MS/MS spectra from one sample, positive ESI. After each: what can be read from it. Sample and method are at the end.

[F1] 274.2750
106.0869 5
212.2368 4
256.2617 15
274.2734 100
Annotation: The ion is C16H36NO2+. RT 5.7 min.

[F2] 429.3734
136.0768 13
137.0944 5
149.0941 8
163.1102 6
164.0719 55
165.0908 100 C10H13O2+
166.0933 7
167.0703 5
177.0915 13 C11H13O2+
179.1040 5
203.0531 5
205.1228 8 C13H17O2+
289.2175 5 C19H29O2+
427.3427 6
429.3729 8 C29H49O2+ (precursor)
Annotation: Tentative composition C29H49O2+. RT 8.9 min.
Chance of each structure for C29H48O2 [M+H]+: C=C(C)CCCC(C)CCCC(C)CCCC1(C)CCc2c(C)c(O)c(C)c(C)c2O1: 0.30; CCCCCCCCCCCCCC=CCC1(C)CCc2c(C)c(O)c(C)c(C)c2O1: 0.05; Cc1c(C)c2c(c(C)c1O)CCC(C)(CCCC(C)CCCC(C)CCC1CC1C)O2: 0.04; not listed: 0.61

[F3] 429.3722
135.0784 6
137.0904 6
149.0963 9 C10H13O+
163.0787 5
163.1114 10 C11H15O+
164.0797 16
165.0557 5
165.0909 100 C10H13O2+
166.0938 11
167.0693 9
177.0903 5 C11H13O2+
191.1072 10 C12H15O2+
205.1244 13
219.1373 7 C14H19O2+
429.3707 8 C29H49O2+ (precursor)
Annotation: The ion is C29H49O2+. This scan alone may not settle the call. RT 9.1 min.

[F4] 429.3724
137.0963 6 C9H13O+
149.0979 9
163.1116 10 C11H15O+
164.0840 8
165.0906 100 C10H13O2+
166.0954 9
167.0711 5
177.0929 14
191.1070 12 C12H15O2+
201.1270 4 C14H17O+
205.1224 17 C13H17O2+
219.1391 10 C14H19O2+
429.3728 13 C29H49O2+ (precursor)
Annotation: Tentative composition C29H49O2+. RT 9.3 min.
Chance of each structure: Cc1c(C)c2c(c(C)c1O)C=CC(C)(CCCC(C)CCCC(C)CCCC(C)C)O2 as [M+H]+: 0.30; Tocopherylquinone, CC1=C(C)C(=O)C(CCC(C)(O)CCCC(C)CCCC(C)CCCC(C)C)=C(C)C1=O as [M+H-H2O]+: 0.07; not listed: 0.63

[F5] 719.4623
81.0703 6 C6H9+
109.1019 6 C8H13+
120.9653 25
123.1171 5 C9H15+
263.2400 14
306.2783 6
307.2620 8
337.2793 6
439.2191 7
575.5042 100
576.5091 53
577.5117 15
599.5031 42 C37H68NaO4+
600.5083 22
601.5117 11
621.4878 73 C39H66NaO4+
622.4901 35
719.4609 44 C39H69NaO8P+ (precursor)
Annotation: Tentative composition C39H69NaO8P+. RT 10.0 min.

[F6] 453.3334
187.0363 100 C9H8NaO3+
188.0387 9
205.0461 7
453.3335 28 C28H46NaO3+ (precursor)
Annotation: Tentative composition C28H46NaO3+. RT 10.0 min.
Chance of each structure for C28H46O3 [M+Na]+: Cc1c(O)cc2c(c1C=O)OC(C)(CCCC(C)CCCC(C)CCCC(C)C)CC2: 0.11; Cc1cc(O)c(C=O)c2c1OC(C)(CCCC(C)CCCC(C)CCCC(C)C)CC2: 0.10; CC(=O)c1c(O)ccc2c1OC(C)(CCCC(C)CCCC(C)CCCC(C)C)CC2: 0.06; CC(=O)c1cc2c(cc1O)OC(C)(CCCC(C)CCCC(C)CCCC(C)C)CC2: 0.04; not listed: 0.69

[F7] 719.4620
95.0857 9 C7H11+
120.9673 28
263.2355 15
307.2628 7
337.2775 7
439.2159 8
440.2189 6
575.5042 79
576.5095 45
577.5164 15 C37H69O4+
599.5068 68
600.5079 47
601.4996 16
619.4650 7
621.4857 100 C39H66NaO4+
622.4884 39
623.4906 11
719.4658 58 C39H69NaO8P+ (precursor)
Annotation: Tentative composition C39H69NaO8P+. RT 10.2 min.

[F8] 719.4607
95.0869 9
109.1021 12 C8H13+
120.9664 31
263.2367 17
307.2629 13
439.2231 12
457.2364 9 C23H38O7P+
575.5044 71
576.5070 31
577.5176 9 C37H69O4+
599.5071 72
600.5069 39
601.5081 24
619.4630 9
621.4844 100 C39H66NaO4+
622.4902 68 C39H67NaO4+•
623.4906 12
719.4618 75
Annotation: Tentative composition C39H69NaO8P+. RT 10.2 min.

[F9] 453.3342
187.0367 100 C9H8NaO3+
188.0410 11
205.0482 6
453.3337 35 C28H46NaO3+ (precursor)
Annotation: Tentative composition C28H46NaO3+. RT 10.3 min.
Chance of each structure for C28H46O3 [M+Na]+: Cc1c(O)cc2c(c1C=O)OC(C)(CCCC(C)CCCC(C)CCCC(C)C)CC2: 0.11; Cc1cc(O)c(C=O)c2c1OC(C)(CCCC(C)CCCC(C)CCCC(C)C)CC2: 0.10; CC(=O)c1c(O)ccc2c1OC(C)(CCCC(C)CCCC(C)CCCC(C)C)CC2: 0.06; CC(=O)c1cc2c(cc1O)OC(C)(CCCC(C)CCCC(C)CCCC(C)C)CC2: 0.04; not listed: 0.69

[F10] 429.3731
135.0795 5 C9H11O+
137.0609 5
137.0965 5 C9H13O+
149.0961 11 C10H13O+
151.0755 9 C9H11O2+
163.1114 10 C11H15O+
164.0827 11 C10H12O2+•
165.0558 6
165.0909 100 C10H13O2+
166.0945 12
167.0699 21
175.1119 6 C12H15O+
177.0907 16 C11H13O2+
191.1066 13 C12H15O2+
205.1219 17 C13H17O2+
219.1381 8 C14H19O2+
429.3731 12 C29H49O2+ (precursor)
Annotation: Tentative composition C29H49O2+. RT 10.5 min.
Chance of each structure: Cc1c(C)c2c(c(C)c1O)C=CC(C)(CCCC(C)CCCC(C)CCCC(C)C)O2 as [M+H]+: 0.30; Tocopherylquinone, CC1=C(C)C(=O)C(CCC(C)(O)CCCC(C)CCCC(C)CCCC(C)C)=C(C)C1=O as [M+H-H2O]+: 0.07; not listed: 0.63

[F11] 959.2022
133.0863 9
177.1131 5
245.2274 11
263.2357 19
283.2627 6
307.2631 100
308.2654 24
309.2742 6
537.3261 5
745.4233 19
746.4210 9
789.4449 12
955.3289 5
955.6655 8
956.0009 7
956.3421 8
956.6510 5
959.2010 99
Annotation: Unassigned. RT 11.4 min.

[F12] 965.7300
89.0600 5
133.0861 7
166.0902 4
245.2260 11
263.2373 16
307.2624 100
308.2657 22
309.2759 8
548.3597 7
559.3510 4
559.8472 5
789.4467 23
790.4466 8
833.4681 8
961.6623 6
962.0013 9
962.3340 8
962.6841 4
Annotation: Low-mass fragments fit 89.0600 C4H9O2+. RT 11.7 min.

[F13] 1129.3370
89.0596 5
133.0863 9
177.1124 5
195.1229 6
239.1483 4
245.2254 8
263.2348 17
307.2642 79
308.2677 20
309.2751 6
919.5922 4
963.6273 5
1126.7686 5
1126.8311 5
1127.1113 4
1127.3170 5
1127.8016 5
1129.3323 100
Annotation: Low-mass fragments fit 89.0596 C4H9O2+. RT 11.7 min.

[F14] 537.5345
281.2951 18 C18H37N2+
282.2782 100 C18H36NO+
283.2824 22
299.3077 24
300.3076 6
537.5305 4 C34H69N2O2+ (precursor)
Annotation: [M+H]+ of C34H68N2O2; a weak lead is N-[2-(hexadecanoylamino)ethyl]hexadecanamide, CCCCCCCCCCCCCCCC(=O)NCCNC(=O)CCCCCCCCCCCCCCC or something close to it. Likely class: Fatty Acyls. RT 12.0 min.
Chance of each structure for C34H68N2O2 [M+H]+: N-[2-(hexadecanoylamino)ethyl]hexadecanamide, CCCCCCCCCCCCCCCC(=O)NCCNC(=O)CCCCCCCCCCCCCCC: 0.68; not listed: 0.32

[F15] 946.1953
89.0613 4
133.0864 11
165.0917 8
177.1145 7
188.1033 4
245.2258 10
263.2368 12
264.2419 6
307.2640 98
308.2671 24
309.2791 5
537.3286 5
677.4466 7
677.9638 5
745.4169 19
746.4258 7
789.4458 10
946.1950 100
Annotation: Low-mass fragments fit 165.0917 C10H13O2+. RT 12.0 min.

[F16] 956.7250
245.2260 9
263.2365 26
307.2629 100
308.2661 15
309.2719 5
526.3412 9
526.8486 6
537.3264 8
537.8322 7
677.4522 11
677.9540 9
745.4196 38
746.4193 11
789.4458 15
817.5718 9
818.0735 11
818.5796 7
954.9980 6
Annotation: Not annotated. RT 12.1 min.

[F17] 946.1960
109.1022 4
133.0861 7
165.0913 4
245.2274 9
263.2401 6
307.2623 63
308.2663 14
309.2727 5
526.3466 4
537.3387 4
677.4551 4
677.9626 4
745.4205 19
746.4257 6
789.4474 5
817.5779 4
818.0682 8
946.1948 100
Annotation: Unknown. RT 12.5 min.

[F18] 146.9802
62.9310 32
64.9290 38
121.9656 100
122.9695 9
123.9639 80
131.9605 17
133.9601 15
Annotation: Likely inorganic or metal-containing ion. RT 13.2 min.

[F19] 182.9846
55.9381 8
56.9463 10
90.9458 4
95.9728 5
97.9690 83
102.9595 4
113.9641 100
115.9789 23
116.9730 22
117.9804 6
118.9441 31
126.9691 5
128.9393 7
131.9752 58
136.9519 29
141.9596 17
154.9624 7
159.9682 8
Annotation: Likely inorganic or metal-containing ion. RT 13.4 min.

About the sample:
Mass spectrometer: maXis
This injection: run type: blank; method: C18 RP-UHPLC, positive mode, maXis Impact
Title: GFOP - Food - Plate8 normalLQ
